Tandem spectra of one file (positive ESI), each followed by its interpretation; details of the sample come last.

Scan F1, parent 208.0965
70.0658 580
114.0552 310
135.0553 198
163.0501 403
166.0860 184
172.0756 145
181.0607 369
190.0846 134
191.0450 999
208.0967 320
Tentative composition C11H14NO3+. Some main peaks are unassigned, so the spectrum may be mixed. Observed at 7.6 min.

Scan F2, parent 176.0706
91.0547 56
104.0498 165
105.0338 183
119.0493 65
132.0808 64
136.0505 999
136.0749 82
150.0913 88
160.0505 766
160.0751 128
Tentative composition C10H10NO2+. Observed at 7.6 min.

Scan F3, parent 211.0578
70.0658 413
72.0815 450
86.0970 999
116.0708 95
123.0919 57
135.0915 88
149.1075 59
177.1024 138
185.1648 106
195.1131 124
No confident formula. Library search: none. Observed at 7.6 min.

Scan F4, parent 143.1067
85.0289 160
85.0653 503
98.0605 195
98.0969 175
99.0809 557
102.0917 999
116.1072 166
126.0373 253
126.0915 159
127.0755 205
Likely formula C8H14O2 ([M+H]+, ion C8H15O2+). Some main peaks are unassigned, so the spectrum may be mixed. Observed at 7.6 min.

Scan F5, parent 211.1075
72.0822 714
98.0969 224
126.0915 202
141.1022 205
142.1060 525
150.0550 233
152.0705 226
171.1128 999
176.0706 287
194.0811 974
Tentative composition C10H15N2O3+. Confidence 0.65. Observed at 7.6 min.
Peaks:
- 98.0969: C6H12N+
- 126.0915: C7H12NO+
- 141.1022: C7H13N2O+
- 150.0550: C8H8NO2+
- 152.0705: C8H10NO2+
- 176.0706: C10H10NO2+
- 194.0811: C10H12NO3+

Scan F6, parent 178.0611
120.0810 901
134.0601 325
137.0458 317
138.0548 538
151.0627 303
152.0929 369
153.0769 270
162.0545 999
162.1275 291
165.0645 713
Fragments with one fitting formula: 137.0458 C5H5N4O+. No confident formula. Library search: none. Observed at 7.6 min.

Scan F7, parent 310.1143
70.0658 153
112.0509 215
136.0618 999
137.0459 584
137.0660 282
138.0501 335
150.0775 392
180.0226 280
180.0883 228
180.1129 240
Tentatively CC(=O)Nc1ncnc2c1ncn2C1OC(CO)C(O)C1O or a related isomer (C12H15N5O5, [M+H]+). Confidence 0.50. Observed at 7.6 min.
Peaks:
- 70.0658: C4H8N+
- 112.0509: C4H6N3O+
- 136.0618: C5H6N5+
- 137.0459: C5H5N4O+
- 150.0775: C6H8N5+
- 180.0883: C7H10N5O+
- 180.1129: C9H14N3O+
Possible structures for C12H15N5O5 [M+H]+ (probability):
- CC(=O)Nc1ncnc2c1ncn2C1OC(CO)C(O)C1O (0.35)
- CC(=O)OCC1OC(n2cnc3c(N)ncnc32)C(O)C1O (0.06)
- other (0.59)

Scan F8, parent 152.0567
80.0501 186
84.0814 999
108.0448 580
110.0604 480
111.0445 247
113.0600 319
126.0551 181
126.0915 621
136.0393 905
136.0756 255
Tentative composition C5H6N5O+. This spectrum alone may not be enough to confirm it. Some main peaks are unassigned, so the spectrum may be mixed. Observed at 7.6 min.

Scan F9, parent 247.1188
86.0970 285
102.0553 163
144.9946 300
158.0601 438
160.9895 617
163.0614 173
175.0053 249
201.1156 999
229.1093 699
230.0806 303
Neutral losses: H2O to 229.1093. Fragments with one fitting formula: 163.0614 C7H7N4O+, 102.0553 C4H8NO2+, 86.0970 C5H12N+. Commonly read as 86.0970 (leucine or isoleucine immonium), though other structures fit. No confident formula. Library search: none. Observed at 7.7 min.

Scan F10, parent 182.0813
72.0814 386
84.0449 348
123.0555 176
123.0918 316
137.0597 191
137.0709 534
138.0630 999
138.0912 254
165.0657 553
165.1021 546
Tentative composition C9H12NO3+. Some main peaks are unassigned, so the spectrum may be mixed. Observed at 7.7 min.

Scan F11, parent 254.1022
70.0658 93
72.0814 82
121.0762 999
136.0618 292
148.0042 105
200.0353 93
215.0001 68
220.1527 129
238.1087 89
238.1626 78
Tentative composition C12H16NO5+. This ion alone may not settle the call. Some main peaks are unassigned, so the spectrum may be mixed. Observed at 7.7 min.

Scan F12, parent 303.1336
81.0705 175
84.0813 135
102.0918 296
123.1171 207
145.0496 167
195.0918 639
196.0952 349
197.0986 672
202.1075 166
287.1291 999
The ion is C16H19N2O4+. This scan alone may not settle the call. Observed at 7.7 min.

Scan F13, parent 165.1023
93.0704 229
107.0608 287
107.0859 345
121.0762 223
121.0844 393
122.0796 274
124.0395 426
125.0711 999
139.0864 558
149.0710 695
Tentative composition C9H13N2O+. Confidence 0.79. Observed at 7.7 min.
Peaks:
- 93.0704: C7H9+
- 107.0608: C6H7N2+
- 107.0859: C8H11+
- 121.0762: C7H9N2+
- 125.0711: C6H9N2O+
- 139.0864: C7H11N2O+
- 149.0710: C8H9N2O+

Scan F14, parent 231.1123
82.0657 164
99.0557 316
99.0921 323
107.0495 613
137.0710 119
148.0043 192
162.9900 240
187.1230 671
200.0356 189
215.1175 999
Neutral losses: CO2 to 187.1230. Fragments with one fitting formula: 137.0710 C7H9N2O+, 107.0495 C7H7O+, 99.0921 C5H11N2+, 99.0557 C4H7N2O+, 82.0657 C5H8N+. No confident formula. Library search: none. Observed at 7.7 min.

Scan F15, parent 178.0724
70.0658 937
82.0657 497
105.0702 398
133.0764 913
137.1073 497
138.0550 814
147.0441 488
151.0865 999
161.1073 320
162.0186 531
Fragments with one fitting formula: 138.0550 C7H8NO2+, 133.0764 C8H9N2+, 105.0702 C8H9+, 70.0658 C4H8N+. Commonly read as 70.0658 (proline immonium), though other structures fit. No confident formula. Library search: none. Observed at 7.7 min.

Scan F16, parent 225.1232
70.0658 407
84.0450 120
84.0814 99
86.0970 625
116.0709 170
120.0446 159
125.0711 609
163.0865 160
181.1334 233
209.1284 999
The ion is C11H17N2O3+. Confidence 0.98. Observed at 7.8 min.
Peaks:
- 70.0658: C4H8N+
- 84.0450: C4H6NO+
- 84.0814: C5H10N+
- 86.0970: C5H12N+
- 116.0709: C5H10NO2+
- 120.0446: C7H6NO+
- 125.0711: C6H9N2O+
- 163.0865: C9H11N2O+
- 181.1334: C10H17N2O+

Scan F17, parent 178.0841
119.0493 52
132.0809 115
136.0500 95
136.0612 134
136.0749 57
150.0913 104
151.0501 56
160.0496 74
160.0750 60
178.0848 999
Tentative composition C8H13NNaO2+. This ion alone may not settle the call. Observed at 7.8 min.

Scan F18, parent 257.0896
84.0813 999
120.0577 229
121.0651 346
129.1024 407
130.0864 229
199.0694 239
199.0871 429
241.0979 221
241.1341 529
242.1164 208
Likely formula C12H14N2O3 ([M+Na]+, ion C12H14N2NaO3+). This ion alone may not settle the call. Confidence 0.74. Observed at 7.8 min.
Peaks:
- 84.0813: C5H10N+
- 120.0577: C8H8O+•
- 121.0651: C8H9O+
- 130.0864: C6H12NO2+
- 199.0871: C12H11N2O+

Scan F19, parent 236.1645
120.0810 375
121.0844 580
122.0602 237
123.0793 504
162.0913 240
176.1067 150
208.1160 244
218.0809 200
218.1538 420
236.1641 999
Likely formula C14H21NO2 ([M+H]+, ion C14H22NO2+). Confidence 0.79. Observed at 7.8 min.
Peaks:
- 120.0810: C8H10N+
- 122.0602: C7H8NO+
- 162.0913: C10H12NO+
- 176.1067: C11H14NO+
- 218.1538: C14H20NO+
- 236.1641: C14H22NO2+ precursor

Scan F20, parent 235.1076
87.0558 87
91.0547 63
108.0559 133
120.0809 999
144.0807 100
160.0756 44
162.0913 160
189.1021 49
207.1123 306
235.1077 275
Tentatively CYCLO(-PHE-SER), O=C1NC(Cc2ccccc2)C(=O)NC1CO or a related isomer (C12H14N2O3, [M+H]+). Confidence 0.60. Observed at 7.8 min.
Peaks:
- 87.0558: C3H7N2O+
- 91.0547: C7H7+
- 120.0809: C8H10N+
- 144.0807: C10H10N+
- 160.0756: C10H10NO+
- 162.0913: C10H12NO+
- 189.1021: C11H13N2O+
- 207.1123: C11H15N2O2+
- 235.1077: C12H15N2O3+ precursor
Possible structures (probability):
- CYCLO(-PHE-SER), O=C1NC(Cc2ccccc2)C(=O)NC1CO as [M+H]+ (0.60)
- Ser-phe, NC(CO)C(=O)NC(Cc1ccccc1)C(=O)O as [M+H-H2O]+ (0.06)
- other (0.34)

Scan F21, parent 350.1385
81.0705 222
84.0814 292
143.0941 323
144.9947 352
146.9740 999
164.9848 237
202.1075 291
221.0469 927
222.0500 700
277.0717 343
Fragments with one fitting formula: 84.0814 C5H10N+, 81.0705 C6H9+. Commonly read as 84.0814 (lysine or pipecolate immonium), though other structures fit. No confident formula. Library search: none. Observed at 7.9 min.

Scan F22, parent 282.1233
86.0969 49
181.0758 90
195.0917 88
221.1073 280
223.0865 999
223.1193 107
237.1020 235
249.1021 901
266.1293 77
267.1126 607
Tentative composition C16H16N3O2+. This scan alone may not settle the call. Observed at 7.9 min.

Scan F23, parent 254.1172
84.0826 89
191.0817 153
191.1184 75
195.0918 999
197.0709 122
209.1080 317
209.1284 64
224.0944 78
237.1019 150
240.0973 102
Probably not a sample metabolite as such: calcium adduct ion, CaC10H20N3O2+. Confidence 0.54. Observed at 8.0 min.

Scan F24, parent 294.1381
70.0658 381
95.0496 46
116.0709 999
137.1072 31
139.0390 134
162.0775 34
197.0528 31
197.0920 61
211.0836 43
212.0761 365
Fragments with one fitting formula: 116.0709 C5H10NO2+, 70.0658 C4H8N+. Commonly read as 70.0658 (proline immonium), though other structures fit. No confident formula. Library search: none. Observed at 8.0 min.

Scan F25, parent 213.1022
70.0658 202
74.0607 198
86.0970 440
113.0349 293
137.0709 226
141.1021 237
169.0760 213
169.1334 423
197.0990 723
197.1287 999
Tentative composition C13H13N2O+. This scan alone may not settle the call. Some main peaks are unassigned, so the spectrum may be mixed. Observed at 8.0 min.

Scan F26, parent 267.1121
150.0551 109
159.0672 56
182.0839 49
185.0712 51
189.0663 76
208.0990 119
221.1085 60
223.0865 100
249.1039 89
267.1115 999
Neutral losses: C6H6 to 189.0663. Fragments with one fitting formula: 159.0672 C8H7N4+. Candidate ion formulas, none certain: C8H19N4O4S+ (score 0.21, explains 62%). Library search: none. Observed at 8.0 min.

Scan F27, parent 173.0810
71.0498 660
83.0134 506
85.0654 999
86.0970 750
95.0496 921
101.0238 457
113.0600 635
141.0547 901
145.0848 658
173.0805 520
Neutral losses: CH4O to 141.0547, C2H4O2 to 113.0600. Fragments with one fitting formula: 141.0547 C7H9O3+, 113.0600 C6H9O2+, 101.0238 C4H5O3+, 95.0496 C6H7O+, 85.0654 C5H9O+, 83.0134 C4H3O2+, 71.0498 C4H7O+. No confident formula. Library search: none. Observed at 8.0 min.

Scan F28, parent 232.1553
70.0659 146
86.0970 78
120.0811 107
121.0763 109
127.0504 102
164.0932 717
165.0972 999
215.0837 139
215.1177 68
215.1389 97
Neutral losses: C5H8 to 164.0932. Fragments with one fitting formula: 164.0932 C7H10N5+, 121.0763 C7H9N2+, 86.0970 C5H12N+. No confident formula. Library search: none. Observed at 8.0 min.

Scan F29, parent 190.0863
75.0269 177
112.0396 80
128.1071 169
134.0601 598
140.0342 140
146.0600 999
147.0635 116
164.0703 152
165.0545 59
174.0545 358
Tentative composition C11H12NO2+. Confidence 0.77. Observed at 8.0 min.
Peaks:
- 112.0396: C5H6NO2+
- 134.0601: C8H8NO+
- 146.0600: C9H8NO+
- 164.0703: C9H10NO2+
- 174.0545: C10H8NO2+

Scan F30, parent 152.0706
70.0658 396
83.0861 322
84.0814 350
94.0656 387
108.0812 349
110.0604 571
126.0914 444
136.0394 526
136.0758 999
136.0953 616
The ion is C8H10NO2+. Confidence 0.99. Observed at 8.1 min.
Peaks:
- 70.0658: C4H8N+
- 94.0656: C6H8N+
- 108.0812: C7H10N+
- 110.0604: C6H8NO+
- 136.0394: C7H6NO2+

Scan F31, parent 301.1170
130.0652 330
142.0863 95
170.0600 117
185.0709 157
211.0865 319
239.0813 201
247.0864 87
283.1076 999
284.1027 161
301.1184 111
Tentatively 3,4,5-trihydroxy-1-(9H-pyrido[3,4-b]indol-1-yl)pentan-1-one, O=C(CC(O)C(O)CO)c1nccc2c1[nH]c1ccccc12 (C16H16N2O4, [M+H]+). Confidence 0.60. Observed at 8.1 min.
Peaks:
- 130.0652: C9H8N+
- 142.0863: C7H12NO2+
- 170.0600: C11H8NO+
- 185.0709: C11H9N2O+
- 211.0865: C13H11N2O+
- 239.0813: C14H11N2O2+
- 247.0864: C16H11N2O+
- 283.1076: C16H15N2O3+
- 301.1184: C16H17N2O4+ precursor
Possible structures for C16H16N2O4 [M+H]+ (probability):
- 3,4,5-trihydroxy-1-(9H-pyrido[3,4-b]indol-1-yl)pentan-1-one, O=C(CC(O)C(O)CO)c1nccc2c1[nH]c1ccccc12 (0.60)
- 3,4,5-trihydroxy-2-(9H-pyrido[3,4-b]indol-1-yl)pentanal, O=CC(c1nccc2c1[nH]c1ccccc12)C(O)C(O)CO (0.03)
- other (0.37)

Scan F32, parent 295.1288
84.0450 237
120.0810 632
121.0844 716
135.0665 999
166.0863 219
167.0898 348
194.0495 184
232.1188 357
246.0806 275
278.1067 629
Likely formula C14H18N2O5 ([M+H]+, ion C14H19N2O5+). Observed at 8.1 min.

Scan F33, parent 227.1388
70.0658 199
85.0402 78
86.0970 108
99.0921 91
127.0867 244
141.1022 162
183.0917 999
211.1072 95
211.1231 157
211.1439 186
The ion is C11H19N2O3+. This scan alone may not settle the call. Some main peaks are unassigned, so the spectrum may be mixed. Observed at 8.1 min.

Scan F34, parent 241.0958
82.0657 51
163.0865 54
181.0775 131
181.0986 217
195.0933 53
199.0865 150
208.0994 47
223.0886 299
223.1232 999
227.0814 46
Neutral losses: C2H2O to 199.0865. Fragments with one fitting formula: 163.0865 C9H11N2O+, 82.0657 C5H8N+. No confident formula. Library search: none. Observed at 8.1 min.

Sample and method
Organism listed for the study: Streptomyces
MS platform: Q Exactive
Medium: MYM
Extract: methanol
Genotype: wild type
Study: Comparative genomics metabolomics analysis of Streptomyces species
